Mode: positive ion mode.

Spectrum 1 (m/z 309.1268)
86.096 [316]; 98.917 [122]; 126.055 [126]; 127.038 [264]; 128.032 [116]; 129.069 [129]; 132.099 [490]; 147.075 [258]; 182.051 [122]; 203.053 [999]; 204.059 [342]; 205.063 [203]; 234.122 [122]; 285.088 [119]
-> Mass differences fit C6H10O5 to 147.075. By mass alone: 126.055 C6H8NO2+, 86.096 C5H12N+. Often a marker: 86.096 (leucine or isoleucine immonium); isomers are possible. Formula: undetermined. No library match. It comes off at 0.5 min.

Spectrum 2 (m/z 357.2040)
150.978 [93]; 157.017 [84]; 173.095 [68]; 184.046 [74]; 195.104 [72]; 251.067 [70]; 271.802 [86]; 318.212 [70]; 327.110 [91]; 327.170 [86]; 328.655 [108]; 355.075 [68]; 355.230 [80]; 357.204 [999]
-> Formula: undetermined. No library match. It comes off at 4.9 min.

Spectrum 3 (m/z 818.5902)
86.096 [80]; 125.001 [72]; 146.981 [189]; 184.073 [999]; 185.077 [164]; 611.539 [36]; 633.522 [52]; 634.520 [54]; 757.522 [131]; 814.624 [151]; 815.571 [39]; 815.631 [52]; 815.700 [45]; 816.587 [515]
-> Ion formula probably C44H85NO10P+. Another ion of the same compound would help confirm this. It comes off at 14.6 min.
Peak formulas, by exact mass: 757.522: C41H76NO9P+•; 634.520: C42H68NO3+; 86.096: C5H12N+

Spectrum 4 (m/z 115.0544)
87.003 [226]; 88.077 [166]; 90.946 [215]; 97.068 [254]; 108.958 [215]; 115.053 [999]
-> Ion formula probably C9H7+. May be an in-source fragment. It comes off at 1.8 min.

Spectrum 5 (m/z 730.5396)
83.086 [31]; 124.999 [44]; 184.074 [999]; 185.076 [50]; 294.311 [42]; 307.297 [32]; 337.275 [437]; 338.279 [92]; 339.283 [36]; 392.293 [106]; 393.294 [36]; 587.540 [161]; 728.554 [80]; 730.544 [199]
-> Likely formula C40H76NO8P ([M+H]+, ion C40H77NO8P+). Class: Glycerophospholipids. A better scan would help confirm this. It comes off at 14.3 min.
Peak formulas, by exact mass: 730.544: C40H77NO8P+ (precursor); 587.540: C39H71O3+; 392.293: C27H38NO+; 337.275: C24H35N+•; 124.999: C2H6O4P+

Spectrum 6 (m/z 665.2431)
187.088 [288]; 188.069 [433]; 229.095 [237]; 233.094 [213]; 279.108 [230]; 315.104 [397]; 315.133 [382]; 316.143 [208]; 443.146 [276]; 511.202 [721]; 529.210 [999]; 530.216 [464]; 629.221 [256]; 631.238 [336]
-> Mass differences fit 2 H2O to 629.221. Formula: undetermined. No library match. It comes off at 5.5 min.

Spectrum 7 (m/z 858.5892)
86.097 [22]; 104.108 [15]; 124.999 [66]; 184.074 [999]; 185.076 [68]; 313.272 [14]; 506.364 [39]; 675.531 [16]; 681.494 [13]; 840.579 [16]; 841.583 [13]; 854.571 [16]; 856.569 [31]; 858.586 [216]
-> Likely formula C46H84NO11P ([M+H]+, ion C46H85NO11P+). Class: Glycerophospholipids. It comes off at 11.3 min.
Structure candidates for C46H84NO11P [M+H]+, most likely first: CCC=CCC(C=CC1C2CC(OO2)C1CC=CCCCC(=O)OC(COCCCCCCCCCCCCCCCCCC)COP(=O)([O-])OCC[N+](C)(C)C)OO: 5%; CCCCCCCCCCCCCCCCCC(=O)OCC(COP(=O)([O-])OCC[N+](C)(C)C)OC(=O)CCCC=CCC1C(O)CC(=O)C1C=CC(O)CCCCC: 4%; not listed: 91%
Peak formulas, by exact mass: 858.586: C46H85NO11P+ (precursor); 124.999: C2H6O4P+

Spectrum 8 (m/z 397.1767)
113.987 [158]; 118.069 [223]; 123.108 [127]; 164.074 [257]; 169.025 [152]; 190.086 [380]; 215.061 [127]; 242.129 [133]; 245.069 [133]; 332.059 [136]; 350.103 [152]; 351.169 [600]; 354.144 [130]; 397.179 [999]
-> Formula: undetermined. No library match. It comes off at 3.6 min.

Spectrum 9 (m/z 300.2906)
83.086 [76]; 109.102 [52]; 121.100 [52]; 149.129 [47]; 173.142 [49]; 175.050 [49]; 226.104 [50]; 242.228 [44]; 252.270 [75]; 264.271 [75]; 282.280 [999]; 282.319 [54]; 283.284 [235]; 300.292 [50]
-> Ion formula C18H38NO2+; adduct and structure open. It comes off at 7.2 min.

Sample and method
Species: Homo sapiens
Instrument: maXis 4G
Preparation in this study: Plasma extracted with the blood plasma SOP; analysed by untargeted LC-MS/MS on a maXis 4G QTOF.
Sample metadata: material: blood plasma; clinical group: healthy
Data set: Nobel twin study blood plasma
